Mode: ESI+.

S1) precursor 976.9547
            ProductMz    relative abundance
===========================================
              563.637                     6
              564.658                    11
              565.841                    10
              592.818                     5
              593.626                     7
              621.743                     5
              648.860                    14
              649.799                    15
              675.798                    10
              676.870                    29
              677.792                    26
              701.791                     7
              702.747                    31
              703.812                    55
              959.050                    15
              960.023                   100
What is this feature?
Best ion formula, uncertain: C63H124NO5+. What was isolated is the M+2 isotope of that ion. Eluted at 74.1 min.

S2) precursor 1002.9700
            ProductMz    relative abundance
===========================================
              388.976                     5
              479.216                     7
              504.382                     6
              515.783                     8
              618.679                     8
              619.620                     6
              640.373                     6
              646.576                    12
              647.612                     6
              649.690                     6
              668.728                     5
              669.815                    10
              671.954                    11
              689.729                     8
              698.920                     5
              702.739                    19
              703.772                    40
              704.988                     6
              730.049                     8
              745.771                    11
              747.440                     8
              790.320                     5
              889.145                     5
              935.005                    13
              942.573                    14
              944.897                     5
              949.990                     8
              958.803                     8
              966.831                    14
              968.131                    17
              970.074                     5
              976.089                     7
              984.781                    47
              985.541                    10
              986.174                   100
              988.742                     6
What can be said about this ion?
Best ion formula, uncertain: C65H126NO5+. What was isolated is the M+2 isotope of that ion. Eluted at 74.1 min.

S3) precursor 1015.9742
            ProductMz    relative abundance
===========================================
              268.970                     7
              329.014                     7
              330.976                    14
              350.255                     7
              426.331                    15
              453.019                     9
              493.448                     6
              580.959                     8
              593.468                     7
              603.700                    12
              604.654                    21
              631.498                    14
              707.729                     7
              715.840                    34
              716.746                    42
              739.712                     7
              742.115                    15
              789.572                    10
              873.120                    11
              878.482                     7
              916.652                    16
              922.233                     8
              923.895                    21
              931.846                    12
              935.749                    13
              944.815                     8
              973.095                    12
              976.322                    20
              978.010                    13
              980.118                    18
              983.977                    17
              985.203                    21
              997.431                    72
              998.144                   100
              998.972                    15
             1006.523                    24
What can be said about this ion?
Best ion formula, uncertain: C65H127N2O5+. Another ion of the same compound would help confirm this. Eluted at 74.1 min.

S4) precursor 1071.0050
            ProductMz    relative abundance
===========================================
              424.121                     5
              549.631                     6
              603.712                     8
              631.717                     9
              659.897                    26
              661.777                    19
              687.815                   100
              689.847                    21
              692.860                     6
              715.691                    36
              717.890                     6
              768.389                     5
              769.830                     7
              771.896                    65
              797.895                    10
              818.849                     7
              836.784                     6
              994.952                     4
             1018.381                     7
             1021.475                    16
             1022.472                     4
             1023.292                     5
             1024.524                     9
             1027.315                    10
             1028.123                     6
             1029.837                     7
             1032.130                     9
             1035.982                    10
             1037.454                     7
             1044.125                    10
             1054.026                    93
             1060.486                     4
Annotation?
Best ion formula, uncertain: C69H132NO6+. Eluted at 74.2 min.

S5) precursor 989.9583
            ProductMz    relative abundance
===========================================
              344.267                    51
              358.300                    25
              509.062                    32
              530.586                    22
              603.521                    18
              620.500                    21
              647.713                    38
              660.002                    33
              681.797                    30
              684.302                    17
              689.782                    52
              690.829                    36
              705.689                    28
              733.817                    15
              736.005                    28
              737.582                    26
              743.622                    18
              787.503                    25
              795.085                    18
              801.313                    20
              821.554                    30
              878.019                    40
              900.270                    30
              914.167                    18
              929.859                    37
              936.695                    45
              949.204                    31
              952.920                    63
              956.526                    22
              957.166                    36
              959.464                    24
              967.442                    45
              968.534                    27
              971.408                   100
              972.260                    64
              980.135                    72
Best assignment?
Best ion formula, uncertain: C63H125N2O5+. Another ion of the same compound would help confirm this. Eluted at 74.3 min.

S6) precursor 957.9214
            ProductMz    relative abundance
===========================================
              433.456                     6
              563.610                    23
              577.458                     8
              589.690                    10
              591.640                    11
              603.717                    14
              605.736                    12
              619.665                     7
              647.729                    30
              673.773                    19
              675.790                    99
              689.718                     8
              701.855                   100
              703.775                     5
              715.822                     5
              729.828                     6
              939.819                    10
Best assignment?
Best ion formula, uncertain: C63H121O5+. A better scan would help confirm this. Eluted at 74.3 min.

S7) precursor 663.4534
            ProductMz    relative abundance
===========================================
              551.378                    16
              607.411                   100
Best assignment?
Composition C42H64O4P+; not identified further. A better scan would help confirm this. Eluted at 74.3 min.

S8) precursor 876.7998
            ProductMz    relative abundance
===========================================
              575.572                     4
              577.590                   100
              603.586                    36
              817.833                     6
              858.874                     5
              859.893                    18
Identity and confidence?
Best ion formula, uncertain: C55H106NO6+. Eluted at 74.4 min.
Peak formulas, by exact mass: m/z 577.590 C39H77O2+

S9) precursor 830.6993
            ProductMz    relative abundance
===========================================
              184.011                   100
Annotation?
Best ion formula, uncertain: C48H97NO7P+. A better scan would help confirm this. Some main peaks are unassigned, so the spectrum may be mixed. Eluted at 74.5 min.

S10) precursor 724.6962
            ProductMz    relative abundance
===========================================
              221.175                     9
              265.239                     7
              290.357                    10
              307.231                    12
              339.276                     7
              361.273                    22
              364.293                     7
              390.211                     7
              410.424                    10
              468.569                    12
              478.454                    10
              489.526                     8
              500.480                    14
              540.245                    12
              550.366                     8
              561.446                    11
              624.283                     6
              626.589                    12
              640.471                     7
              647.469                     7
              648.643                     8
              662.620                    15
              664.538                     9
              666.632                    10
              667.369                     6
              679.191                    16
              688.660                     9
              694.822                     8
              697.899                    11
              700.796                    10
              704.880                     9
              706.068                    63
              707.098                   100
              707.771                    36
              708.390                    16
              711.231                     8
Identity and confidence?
Best ion formula, uncertain: C49H90NO2+. A better scan would help confirm this. Eluted at 74.5 min.

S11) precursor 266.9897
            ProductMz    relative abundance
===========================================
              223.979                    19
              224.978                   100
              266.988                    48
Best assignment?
Reads as inorganic or metal-containing ion. Eluted at 74.5 min.

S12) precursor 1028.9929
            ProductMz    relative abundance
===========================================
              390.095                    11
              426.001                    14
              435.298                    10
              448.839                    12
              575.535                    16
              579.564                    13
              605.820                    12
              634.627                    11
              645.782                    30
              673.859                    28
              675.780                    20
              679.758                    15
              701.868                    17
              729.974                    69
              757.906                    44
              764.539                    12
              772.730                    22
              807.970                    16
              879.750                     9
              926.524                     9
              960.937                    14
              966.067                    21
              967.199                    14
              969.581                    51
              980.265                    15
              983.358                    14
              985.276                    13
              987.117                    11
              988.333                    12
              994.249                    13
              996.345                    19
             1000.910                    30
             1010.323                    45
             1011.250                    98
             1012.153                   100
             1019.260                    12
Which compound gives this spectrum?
Best ion formula, uncertain: C67H130NO5+. A better scan would help confirm this. Eluted at 74.6 min.

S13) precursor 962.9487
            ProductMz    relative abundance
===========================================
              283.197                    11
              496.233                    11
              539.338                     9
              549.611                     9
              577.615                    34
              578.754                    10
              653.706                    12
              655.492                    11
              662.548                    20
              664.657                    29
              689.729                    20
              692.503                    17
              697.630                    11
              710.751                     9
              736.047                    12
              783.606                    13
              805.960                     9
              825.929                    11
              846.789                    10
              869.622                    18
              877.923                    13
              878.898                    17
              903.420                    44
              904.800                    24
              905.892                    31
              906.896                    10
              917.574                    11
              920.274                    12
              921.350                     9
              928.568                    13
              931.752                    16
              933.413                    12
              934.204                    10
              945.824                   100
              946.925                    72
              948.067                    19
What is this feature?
Best ion formula, uncertain: C62H124NO5+. A better scan would help confirm this. Eluted at 74.7 min.

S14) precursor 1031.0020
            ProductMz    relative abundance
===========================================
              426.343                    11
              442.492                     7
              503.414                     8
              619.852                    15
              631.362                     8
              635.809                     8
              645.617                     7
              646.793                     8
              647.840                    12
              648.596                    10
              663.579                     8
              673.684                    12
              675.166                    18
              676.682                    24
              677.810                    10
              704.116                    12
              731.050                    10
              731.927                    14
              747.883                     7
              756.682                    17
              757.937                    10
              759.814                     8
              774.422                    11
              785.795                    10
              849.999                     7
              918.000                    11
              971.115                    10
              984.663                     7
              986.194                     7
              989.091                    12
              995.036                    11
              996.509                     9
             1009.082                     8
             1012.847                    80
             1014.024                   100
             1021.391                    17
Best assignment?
Best ion formula, uncertain: C67H130NO5+. What was isolated is the M+2 isotope of that ion. Eluted at 74.8 min.

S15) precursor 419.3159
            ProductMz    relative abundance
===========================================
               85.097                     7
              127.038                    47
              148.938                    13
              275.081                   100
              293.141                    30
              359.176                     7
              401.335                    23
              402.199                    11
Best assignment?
Best ion formula, uncertain: C26H43O4+. Some main peaks are unassigned, so the spectrum may be mixed. Eluted at 74.8 min.

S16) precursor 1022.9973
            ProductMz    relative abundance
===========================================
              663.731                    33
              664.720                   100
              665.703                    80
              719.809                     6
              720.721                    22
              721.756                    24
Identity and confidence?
Composition C65H130NO6+; not identified further. What was isolated is the M+2 isotope of that ion. Eluted at 74.9 min.

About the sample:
Source: Homo sapiens
Instrument: LTQ Orbitrap Velos
Method: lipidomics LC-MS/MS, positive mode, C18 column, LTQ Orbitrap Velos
Material: cultured lung cells, lipid extract
Treatment: mock infection
Strain: Calu-3
Extract: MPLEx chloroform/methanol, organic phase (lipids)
Time: 48 h
Title: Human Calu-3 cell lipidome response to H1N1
